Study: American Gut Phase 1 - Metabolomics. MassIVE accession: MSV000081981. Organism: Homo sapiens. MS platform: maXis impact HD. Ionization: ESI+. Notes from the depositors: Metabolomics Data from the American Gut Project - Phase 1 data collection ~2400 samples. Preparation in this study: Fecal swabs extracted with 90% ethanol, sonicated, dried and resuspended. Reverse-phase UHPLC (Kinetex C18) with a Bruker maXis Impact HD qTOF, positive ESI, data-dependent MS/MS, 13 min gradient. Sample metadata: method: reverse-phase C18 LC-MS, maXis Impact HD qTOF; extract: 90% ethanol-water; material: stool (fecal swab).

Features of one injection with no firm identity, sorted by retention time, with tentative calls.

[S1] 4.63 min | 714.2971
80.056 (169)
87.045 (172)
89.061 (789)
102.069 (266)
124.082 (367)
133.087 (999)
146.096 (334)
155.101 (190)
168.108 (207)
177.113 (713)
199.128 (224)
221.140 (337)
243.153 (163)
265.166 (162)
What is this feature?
By mass alone: 146.096 C10H12N+, 89.061 C4H9O2+, 87.045 C4H7O2+. Often a marker: 89.061 (polyethylene glycol unit); isomers are possible.

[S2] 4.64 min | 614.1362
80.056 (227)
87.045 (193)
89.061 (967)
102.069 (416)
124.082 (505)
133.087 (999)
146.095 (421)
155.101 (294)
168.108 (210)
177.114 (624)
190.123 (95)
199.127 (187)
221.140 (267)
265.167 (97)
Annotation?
No confident match or formula.

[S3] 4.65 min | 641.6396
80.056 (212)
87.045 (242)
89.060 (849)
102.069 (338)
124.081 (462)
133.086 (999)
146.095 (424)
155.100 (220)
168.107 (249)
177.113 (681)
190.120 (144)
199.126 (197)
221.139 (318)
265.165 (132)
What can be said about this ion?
By mass alone: 89.060 C4H9O2+, 87.045 C4H7O2+. Often a marker: 89.060 (polyethylene glycol unit); isomers are possible.

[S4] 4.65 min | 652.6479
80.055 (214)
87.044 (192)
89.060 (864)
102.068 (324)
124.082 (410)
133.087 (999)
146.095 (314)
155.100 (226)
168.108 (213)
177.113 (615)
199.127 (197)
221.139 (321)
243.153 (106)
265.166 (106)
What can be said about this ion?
By mass alone: 89.060 C4H9O2+, 87.044 C4H7O2+. Often a marker: 89.060 (polyethylene glycol unit); isomers are possible.

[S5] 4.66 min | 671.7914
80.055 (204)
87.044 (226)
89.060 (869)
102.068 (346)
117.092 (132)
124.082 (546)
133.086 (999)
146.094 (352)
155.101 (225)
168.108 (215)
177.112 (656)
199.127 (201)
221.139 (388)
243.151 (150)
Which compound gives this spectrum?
By mass alone: 117.092 C6H13O2+, 89.060 C4H9O2+, 87.044 C4H7O2+. Often a marker: 89.060 (polyethylene glycol unit); isomers are possible.

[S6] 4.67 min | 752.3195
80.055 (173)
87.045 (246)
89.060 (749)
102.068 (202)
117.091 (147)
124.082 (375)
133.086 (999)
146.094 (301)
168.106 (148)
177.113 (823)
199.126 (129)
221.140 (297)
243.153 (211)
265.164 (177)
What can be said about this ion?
By mass alone: 117.091 C6H13O2+, 89.060 C4H9O2+. Often a marker: 89.060 (polyethylene glycol unit); isomers are possible.

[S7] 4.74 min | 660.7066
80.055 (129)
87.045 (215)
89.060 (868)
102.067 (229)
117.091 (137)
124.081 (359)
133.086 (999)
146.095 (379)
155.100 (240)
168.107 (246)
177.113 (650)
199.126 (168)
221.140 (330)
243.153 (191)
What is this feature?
By mass alone: 89.060 C4H9O2+, 87.045 C4H7O2+. Often a marker: 89.060 (polyethylene glycol unit); isomers are possible.

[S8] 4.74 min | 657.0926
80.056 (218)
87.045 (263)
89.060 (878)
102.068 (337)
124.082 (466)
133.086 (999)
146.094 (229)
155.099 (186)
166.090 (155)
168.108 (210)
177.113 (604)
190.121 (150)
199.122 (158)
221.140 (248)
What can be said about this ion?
By mass alone: 89.060 C4H9O2+, 87.045 C4H7O2+. Often a marker: 89.060 (polyethylene glycol unit); isomers are possible.

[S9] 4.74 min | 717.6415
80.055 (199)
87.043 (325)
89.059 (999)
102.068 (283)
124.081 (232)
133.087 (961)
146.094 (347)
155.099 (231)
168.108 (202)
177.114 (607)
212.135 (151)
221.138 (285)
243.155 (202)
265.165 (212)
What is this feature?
By mass alone: 89.059 C4H9O2+, 87.043 C4H7O2+. Often a marker: 89.059 (polyethylene glycol unit); isomers are possible.

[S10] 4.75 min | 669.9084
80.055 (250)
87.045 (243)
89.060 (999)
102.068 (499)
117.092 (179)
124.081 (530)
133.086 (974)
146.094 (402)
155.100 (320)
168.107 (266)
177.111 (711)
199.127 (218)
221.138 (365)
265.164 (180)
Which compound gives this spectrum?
By mass alone: 89.060 C4H9O2+, 87.045 C4H7O2+. Often a marker: 89.060 (polyethylene glycol unit); isomers are possible.

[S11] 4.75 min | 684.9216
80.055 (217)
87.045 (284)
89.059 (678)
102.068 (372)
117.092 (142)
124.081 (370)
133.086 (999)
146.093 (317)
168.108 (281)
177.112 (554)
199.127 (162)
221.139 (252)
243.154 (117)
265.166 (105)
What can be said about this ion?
By mass alone: 89.059 C4H9O2+, 87.045 C4H7O2+. Often a marker: 89.059 (polyethylene glycol unit); isomers are possible.

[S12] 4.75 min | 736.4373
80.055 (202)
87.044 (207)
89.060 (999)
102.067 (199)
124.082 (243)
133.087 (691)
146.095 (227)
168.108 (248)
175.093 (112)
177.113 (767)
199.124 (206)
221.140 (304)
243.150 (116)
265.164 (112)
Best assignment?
By mass alone: 89.060 C4H9O2+, 87.044 C4H7O2+. Often a marker: 89.060 (polyethylene glycol unit); isomers are possible.

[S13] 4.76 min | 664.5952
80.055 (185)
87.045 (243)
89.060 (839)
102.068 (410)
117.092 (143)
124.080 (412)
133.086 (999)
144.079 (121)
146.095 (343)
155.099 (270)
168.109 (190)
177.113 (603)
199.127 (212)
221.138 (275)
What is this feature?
By mass alone: 146.095 C10H12N+, 89.060 C4H9O2+, 87.045 C4H7O2+. Often a marker: 89.060 (polyethylene glycol unit); isomers are possible.

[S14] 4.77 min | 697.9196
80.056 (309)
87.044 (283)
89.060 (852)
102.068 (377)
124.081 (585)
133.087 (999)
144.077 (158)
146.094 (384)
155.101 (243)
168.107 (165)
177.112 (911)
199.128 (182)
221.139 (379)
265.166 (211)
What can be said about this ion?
By mass alone: 89.060 C4H9O2+, 87.044 C4H7O2+. Often a marker: 89.060 (polyethylene glycol unit); isomers are possible.

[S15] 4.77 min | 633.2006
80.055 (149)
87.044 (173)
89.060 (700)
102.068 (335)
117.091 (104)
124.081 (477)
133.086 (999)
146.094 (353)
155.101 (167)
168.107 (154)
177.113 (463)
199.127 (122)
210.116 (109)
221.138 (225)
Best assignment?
By mass alone: 89.060 C4H9O2+, 87.044 C4H7O2+. Often a marker: 89.060 (polyethylene glycol unit); isomers are possible.

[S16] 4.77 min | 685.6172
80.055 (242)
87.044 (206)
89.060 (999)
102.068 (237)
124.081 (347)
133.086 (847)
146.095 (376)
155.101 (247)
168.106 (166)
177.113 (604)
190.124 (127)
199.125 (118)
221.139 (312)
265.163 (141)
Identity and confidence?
By mass alone: 89.060 C4H9O2+, 87.044 C4H7O2+. Often a marker: 89.060 (polyethylene glycol unit); isomers are possible.

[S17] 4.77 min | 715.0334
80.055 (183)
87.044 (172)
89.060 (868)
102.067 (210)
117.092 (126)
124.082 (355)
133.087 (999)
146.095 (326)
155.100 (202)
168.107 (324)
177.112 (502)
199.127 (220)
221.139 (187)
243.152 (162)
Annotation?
By mass alone: 89.060 C4H9O2+, 87.044 C4H7O2+. Often a marker: 89.060 (polyethylene glycol unit); isomers are possible.
